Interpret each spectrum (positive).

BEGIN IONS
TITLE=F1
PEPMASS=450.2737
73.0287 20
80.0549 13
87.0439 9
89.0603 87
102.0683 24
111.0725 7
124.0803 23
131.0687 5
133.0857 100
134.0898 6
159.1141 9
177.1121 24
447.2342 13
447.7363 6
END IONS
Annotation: Low-mass fragments fit 133.0857 C6H13O3+, 89.0603 C4H9O2+, 87.0439 C4H7O2+, 73.0287 C3H5O2+. Possible markers: 133.0857 (polyethylene glycol unit), 89.0603 (polyethylene glycol unit). Observed at 3.8 min.

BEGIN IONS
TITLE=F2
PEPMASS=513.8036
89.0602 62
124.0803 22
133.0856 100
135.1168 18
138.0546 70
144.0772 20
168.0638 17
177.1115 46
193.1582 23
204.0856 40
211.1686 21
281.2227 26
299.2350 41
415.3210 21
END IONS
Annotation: Low-mass fragments fit 138.0546 C7H8NO2+, 135.1168 C10H15+, 133.0856 C6H13O3+, 89.0602 C4H9O2+. Possible markers: 133.0856 (polyethylene glycol unit), 89.0602 (polyethylene glycol unit). Observed at 3.9 min.

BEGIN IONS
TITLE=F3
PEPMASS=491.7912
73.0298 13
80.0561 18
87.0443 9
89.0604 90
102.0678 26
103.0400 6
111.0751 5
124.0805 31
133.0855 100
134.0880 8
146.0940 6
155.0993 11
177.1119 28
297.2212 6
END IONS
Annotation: Low-mass fragments fit 133.0855 C6H13O3+, 87.0443 C4H7O2+. Possible markers: 133.0855 (polyethylene glycol unit). Observed at 3.9 min.

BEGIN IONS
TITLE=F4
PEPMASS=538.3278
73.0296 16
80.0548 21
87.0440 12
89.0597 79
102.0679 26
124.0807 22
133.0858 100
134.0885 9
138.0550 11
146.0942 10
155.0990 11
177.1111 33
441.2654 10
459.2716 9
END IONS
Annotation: Low-mass fragments fit 138.0550 C7H8NO2+, 133.0858 C6H13O3+, 89.0597 C4H9O2+, 87.0440 C4H7O2+. Possible markers: 133.0858 (polyethylene glycol unit), 89.0597 (polyethylene glycol unit). Observed at 4.0 min.

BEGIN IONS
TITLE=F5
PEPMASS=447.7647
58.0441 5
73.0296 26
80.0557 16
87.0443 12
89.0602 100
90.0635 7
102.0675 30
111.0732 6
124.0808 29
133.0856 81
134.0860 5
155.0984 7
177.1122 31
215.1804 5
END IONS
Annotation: Low-mass fragments fit 133.0856 C6H13O3+, 89.0602 C4H9O2+, 87.0443 C4H7O2+. Possible markers: 133.0856 (polyethylene glycol unit), 89.0602 (polyethylene glycol unit). Observed at 3.8 min.

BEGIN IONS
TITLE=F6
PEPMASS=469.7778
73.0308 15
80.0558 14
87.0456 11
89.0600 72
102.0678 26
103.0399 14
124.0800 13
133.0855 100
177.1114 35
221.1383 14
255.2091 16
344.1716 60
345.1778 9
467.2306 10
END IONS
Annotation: Low-mass fragments fit 133.0855 C6H13O3+, 89.0600 C4H9O2+. Possible markers: 133.0855 (polyethylene glycol unit), 89.0600 (polyethylene glycol unit). Observed at 3.9 min.

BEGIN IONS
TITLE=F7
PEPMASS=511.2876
133.0998 9
141.0189 8 C6H5O4+
147.1156 8 C11H15+
149.1326 11 C11H17+
159.1167 16 C12H15+
161.1329 12 C12H17+
255.2091 22 C19H27+
273.2200 8 C19H29O+
281.2255 55 C21H29+
282.2280 13
299.2361 100 C21H31O+
300.2392 25
317.2455 22 C21H33O2+
415.3208 8
END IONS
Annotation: [M+H]+ of C27H42O9; a weak lead is 17alpha-hydroxypregnanolone glucuronide, CC(=O)C1(O)CCC2C3CCC4CC(OC5OC(C(=O)O)C(O)C(O)C5O)CCC4(C)C3CCC21C or something close to it. Likely class: Steroids and steroid derivatives. (p = 0.50). Observed at 4.2 min.
Candidates for C27H42O9 [M+H]+, with the chance of each: 41% 17alpha-hydroxypregnanolone glucuronide, CC(=O)C1(O)CCC2C3CCC4CC(OC5OC(C(=O)O)C(O)C(O)C5O)CCC4(C)C3CCC21C; 6% CC12CCC(O)CC1CCC1C2CCC2(C)C(C(=O)COC3OC(C(=O)O)C(O)C(O)C3O)CCC12; 53% none of these

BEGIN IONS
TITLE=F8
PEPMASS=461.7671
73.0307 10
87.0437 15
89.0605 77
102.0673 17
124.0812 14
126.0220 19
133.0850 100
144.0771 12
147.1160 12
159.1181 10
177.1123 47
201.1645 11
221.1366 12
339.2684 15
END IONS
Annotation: Low-mass fragments fit 147.1160 C11H15+, 87.0437 C4H7O2+. Observed at 3.8 min.

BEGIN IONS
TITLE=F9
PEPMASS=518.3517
87.0817 22
89.0601 92 C4H9O2+
107.0870 13
131.1058 36 C7H15O2+
133.0851 100 C6H13O3+
159.1153 13
175.1314 28
177.1111 43 C8H17O4+
299.2354 22
421.3213 76
422.3215 24
439.3344 18
501.3190 26
516.2805 18
END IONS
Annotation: Ion C23H52NO11+, likely [M+NH4]+ of C23H48O11; structure open. Likely class: Organooxygen compounds. A better scan would help confirm this. (p = 0.92). Observed at 4.0 min.
Candidates for C23H48O11 [M+NH4]+, with the chance of each: 20% CCCOCCOCCOCCOCCOCCOCCOCCOCCOCCOCCO; 16% CC(C)OCCOCCOCCOCCOCCOCCOCCOCCOCCOCCO; 64% none of these

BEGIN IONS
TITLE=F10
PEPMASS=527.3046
89.0603 100 C4H9O2+
102.0680 22
133.0861 97 C6H13O3+
141.0185 26 C6H5O4+
144.0766 21
147.1152 21
159.1167 19 C12H15+
177.1112 58 C8H17O4+
279.2107 19 C21H27+
281.2255 34 C21H29+
297.2198 72
299.2367 60 C21H31O+
315.2289 35
317.2450 35
END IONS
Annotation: Best ion formula, uncertain: C24H47O12+. A better scan would help confirm this. (p = 0.81). Observed at 4.0 min.
Candidates for C24H46O12 [M+H]+, with the chance of each: 7% C#COCCOCCOCCOCCOCCOCCOCCOCCOCCOCCOCCO; 4% C=C(C)C(=O)OCCOCCOCCOCCOCCOCCOCCOCCOCCOCCO; 89% none of these

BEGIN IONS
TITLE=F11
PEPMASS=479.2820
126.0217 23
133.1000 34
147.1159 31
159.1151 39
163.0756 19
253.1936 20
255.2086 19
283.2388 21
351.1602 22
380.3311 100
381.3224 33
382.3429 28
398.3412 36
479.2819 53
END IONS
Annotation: Low-mass fragments fit 147.1159 C11H15+. Observed at 4.5 min.

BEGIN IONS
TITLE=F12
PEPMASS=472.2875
73.0295 24
80.0556 21
87.0444 11 C4H7O2+
89.0600 90 C4H9O2+
102.0682 34
124.0808 20
131.0704 8 C6H11O3+
133.0858 100 C6H13O3+
134.0898 7
146.0943 7
155.0985 9
177.1115 32 C8H17O4+
345.1749 8
470.2522 6
END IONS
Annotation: Best ion formula, uncertain: C24H42NO8+. A better scan would help confirm this. (p = 0.72). Observed at 3.9 min.

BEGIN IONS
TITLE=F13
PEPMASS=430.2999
87.0805 20 C5H11O+
89.0602 100 C4H9O2+
107.0840 8
119.0846 9 C9H11+
131.1062 47 C7H15O2+
133.0856 81 C6H13O3+
135.0809 8 C9H11O+
135.1169 11 C10H15+
147.1153 10
159.1169 8 C12H15+
175.1342 12
177.1131 28
413.2757 15
428.2269 8
END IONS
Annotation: Tentatively CCCOCCOCCOCCOCCOCCOCCOCCOCCO (C19H40O9, [M+NH4]+). Likely class: Organooxygen compounds. (p = 0.51). Observed at 3.8 min.
Candidates for C19H40O9 [M+NH4]+, with the chance of each: 51% CCCOCCOCCOCCOCCOCCOCCOCCOCCO; 7% CC(C)OCCOCCOCCOCCOCCOCCOCCOCCO; 42% none of these

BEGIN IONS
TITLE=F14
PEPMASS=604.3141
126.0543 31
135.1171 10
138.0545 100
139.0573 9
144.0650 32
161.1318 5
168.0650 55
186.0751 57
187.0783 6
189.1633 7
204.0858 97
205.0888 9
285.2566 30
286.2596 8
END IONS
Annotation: Low-mass fragments fit 144.0650 C6H10NO3+, 138.0545 C7H8NO2+, 135.1171 C10H15+. Tentative formulas, best first: C29H50NO10S+ (94% of fragment height). Observed at 4.1 min.

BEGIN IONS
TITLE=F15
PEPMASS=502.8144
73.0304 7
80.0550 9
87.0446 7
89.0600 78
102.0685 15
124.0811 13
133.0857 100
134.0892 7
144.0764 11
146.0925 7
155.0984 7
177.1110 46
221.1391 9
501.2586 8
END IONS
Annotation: Low-mass fragments fit 144.0764 C5H10N3O2+, 133.0857 C6H13O3+, 89.0600 C4H9O2+, 87.0446 C4H7O2+. Possible markers: 133.0857 (polyethylene glycol unit), 89.0600 (polyethylene glycol unit). Observed at 3.9 min.

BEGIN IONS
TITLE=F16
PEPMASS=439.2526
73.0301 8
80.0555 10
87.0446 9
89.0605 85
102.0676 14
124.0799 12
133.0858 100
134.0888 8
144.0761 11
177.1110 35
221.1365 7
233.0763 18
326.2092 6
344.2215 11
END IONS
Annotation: Low-mass fragments fit 144.0761 C5H10N3O2+, 133.0858 C6H13O3+, 87.0446 C4H7O2+. Possible markers: 133.0858 (polyethylene glycol unit). Observed at 3.8 min.

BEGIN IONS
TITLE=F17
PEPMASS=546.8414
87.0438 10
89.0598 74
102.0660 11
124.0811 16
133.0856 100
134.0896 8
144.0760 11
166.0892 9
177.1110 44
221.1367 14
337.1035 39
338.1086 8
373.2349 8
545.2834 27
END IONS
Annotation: Low-mass fragments fit 144.0760 C5H10N3O2+, 133.0856 C6H13O3+, 102.0660 C3H8N3O+, 89.0598 C4H9O2+, 87.0438 C4H7O2+. Possible markers: 133.0856 (polyethylene glycol unit), 89.0598 (polyethylene glycol unit). Observed at 4.0 min.

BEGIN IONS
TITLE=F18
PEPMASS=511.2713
131.0852 27 C10H11+
133.1005 63 C10H13+
145.1007 48 C11H13+
147.1160 36 C11H15+
157.1008 85 C12H13+
159.1160 49 C12H15+
183.1159 24 C14H15+
211.1470 35 C16H19+
239.1786 31 C18H23+
253.1944 85 C19H25+
255.2103 36 C19H27+
351.1615 56 C19H27O4S+
395.2936 100
396.2997 27
END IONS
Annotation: Ion C27H43O7S+, likely [M+H]+ of C27H42O7S; structure open. Likely class: Steroids and steroid derivatives. (p = 0.75). Observed at 4.5 min.

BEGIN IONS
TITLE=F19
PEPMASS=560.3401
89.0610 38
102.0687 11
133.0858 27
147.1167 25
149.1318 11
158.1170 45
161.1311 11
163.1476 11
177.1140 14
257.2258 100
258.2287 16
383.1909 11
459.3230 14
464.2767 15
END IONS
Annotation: Low-mass fragments fit 163.1476 C12H19+, 149.1318 C11H17+, 147.1167 C11H15+, 133.0858 C6H13O3+. Possible markers: 133.0858 (polyethylene glycol unit). Observed at 4.1 min.

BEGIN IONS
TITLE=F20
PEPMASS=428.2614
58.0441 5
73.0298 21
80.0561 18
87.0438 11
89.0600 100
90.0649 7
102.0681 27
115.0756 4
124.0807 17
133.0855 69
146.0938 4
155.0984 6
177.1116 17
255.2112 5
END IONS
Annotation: Low-mass fragments fit 133.0855 C6H13O3+, 89.0600 C4H9O2+, 87.0438 C4H7O2+. Possible markers: 133.0855 (polyethylene glycol unit), 89.0600 (polyethylene glycol unit). Tentative formulas, best first: C22H38NO7+ (55% of fragment height). Observed at 3.8 min.

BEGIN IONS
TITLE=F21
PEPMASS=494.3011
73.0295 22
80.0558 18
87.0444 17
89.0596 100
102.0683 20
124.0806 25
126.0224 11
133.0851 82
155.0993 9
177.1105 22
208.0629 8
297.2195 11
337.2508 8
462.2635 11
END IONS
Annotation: Low-mass fragments fit 89.0596 C4H9O2+, 87.0444 C4H7O2+. Possible markers: 89.0596 (polyethylene glycol unit). Observed at 3.9 min.

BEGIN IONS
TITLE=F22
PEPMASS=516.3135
73.0289 20 C3H5O2+
80.0545 16
87.0452 17
89.0601 100 C4H9O2+
102.0685 39
124.0807 35
133.0853 99 C6H13O3+
135.1164 17 C10H15+
175.1463 12
177.1105 34
281.2227 11
283.2405 13 C21H31+
299.2369 21
415.3231 13
END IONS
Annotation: Best ion formula, uncertain: C26H46NO9+. A better scan would help confirm this. (p = 0.72). Observed at 4.0 min.

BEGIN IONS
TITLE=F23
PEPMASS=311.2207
85.0278 7 C4H5O2+
93.0702 8 C7H9+
95.0861 13 C7H11+
105.0334 42 C7H5O+
107.0855 6 C8H11+
121.1005 8 C9H13+
133.0993 7
137.0948 7 C9H13O+
145.1004 7 C11H13+
149.0592 100 C9H9O2+
149.0946 6
159.1155 6 C12H15+
161.0940 6
223.1806 7
END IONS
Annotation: Ion formula C18H31O4+; adduct and structure open. A better scan would help confirm this. (p = 0.97). Observed at 4.4 min.

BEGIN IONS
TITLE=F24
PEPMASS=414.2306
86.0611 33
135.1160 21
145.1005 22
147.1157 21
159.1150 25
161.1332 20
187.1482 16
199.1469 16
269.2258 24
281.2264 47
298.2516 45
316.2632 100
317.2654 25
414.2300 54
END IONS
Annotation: Low-mass fragments fit 145.1005 C11H13+, 135.1160 C10H15+. Observed at 3.9 min.

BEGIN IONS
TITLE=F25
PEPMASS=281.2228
107.0493 32 C7H7O+
107.0852 7 C8H11+
109.0986 8
133.1019 8 C10H13+
135.0795 7 C9H11O+
151.1187 8
152.1282 7
159.1138 12
165.1345 7
183.1196 7
235.2166 17 C15H27N2+ loss of CH2O2
263.2116 100 C16H27N2O+ loss of H2O
264.2156 17
281.2221 61 C16H29N2O2+ precursor
END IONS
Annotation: Ion C16H29N2O2+, likely [M+H]+ of C16H28N2O2; structure open. A better scan would help confirm this. (p = 0.71). Observed at 4.2 min.

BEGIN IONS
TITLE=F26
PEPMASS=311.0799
92.0496 22 C6H6N+
108.0441 37 C6H6NO+
149.0589 6 C9H9O2+
154.0606 11 C6H8N3O2+
155.0679 7
156.0108 39 C6H6NO2S+
156.0763 100 C6H10N3O2+
157.0789 7
173.0576 8
218.0224 8 C6H8N3O4S+ loss of C6H7N
230.0786 5
245.1025 12 C12H13N4O2+ loss of H2O2S
311.0798 16 C12H15N4O4S+ precursor
END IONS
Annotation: Likely Sulfadimethoxine, COc1cc(NS(=O)(=O)c2ccc(N)cc2)nc(OC)n1 (C12H14N4O4S, [M+H]+). Likely class: Benzene and substituted derivatives. (p = 0.79). Observed at 3.9 min.
Candidates for C12H14N4O4S [M+H]+, with the chance of each: 79% Sulfadimethoxine, COc1cc(NS(=O)(=O)c2ccc(N)cc2)nc(OC)n1; 9% sulphamoprine, COc1cc(OC)nc(NS(=O)(=O)c2ccc(N)cc2)n1; 5% Sulfadoxine, COc1ncnc(NS(=O)(=O)c2ccc(N)cc2)c1OC; 7% none of these

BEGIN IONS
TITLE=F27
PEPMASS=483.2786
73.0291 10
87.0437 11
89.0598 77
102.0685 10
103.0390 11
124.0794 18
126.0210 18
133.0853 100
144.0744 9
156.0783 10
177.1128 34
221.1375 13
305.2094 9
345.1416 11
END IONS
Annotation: Low-mass fragments fit 103.0390 C4H7O3+, 89.0598 C4H9O2+, 87.0437 C4H7O2+. Possible markers: 89.0598 (polyethylene glycol unit). Observed at 3.9 min.

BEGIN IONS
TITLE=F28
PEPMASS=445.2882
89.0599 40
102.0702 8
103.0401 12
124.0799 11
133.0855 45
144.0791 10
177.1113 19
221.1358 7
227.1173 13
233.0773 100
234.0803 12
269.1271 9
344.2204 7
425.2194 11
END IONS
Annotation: Low-mass fragments fit 133.0855 C6H13O3+, 89.0599 C4H9O2+. Possible markers: 133.0855 (polyethylene glycol unit), 89.0599 (polyethylene glycol unit). Observed at 3.8 min.

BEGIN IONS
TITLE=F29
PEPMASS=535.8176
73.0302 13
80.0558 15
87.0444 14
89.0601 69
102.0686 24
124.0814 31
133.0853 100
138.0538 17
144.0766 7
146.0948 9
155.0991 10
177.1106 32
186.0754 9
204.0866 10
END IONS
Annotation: Low-mass fragments fit 144.0766 C5H10N3O2+, 89.0601 C4H9O2+, 87.0444 C4H7O2+. Possible markers: 89.0601 (polyethylene glycol unit). Observed at 4.0 min.

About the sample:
Organism: Homo sapiens
Mass spectrometer: maXis
Preparation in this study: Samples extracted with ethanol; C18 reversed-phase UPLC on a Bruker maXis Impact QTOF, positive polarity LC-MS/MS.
Method: C18 RP-UPLC maXis Impact positive mode
Material: feces
Clinical group: healthy late preterm infant
Repository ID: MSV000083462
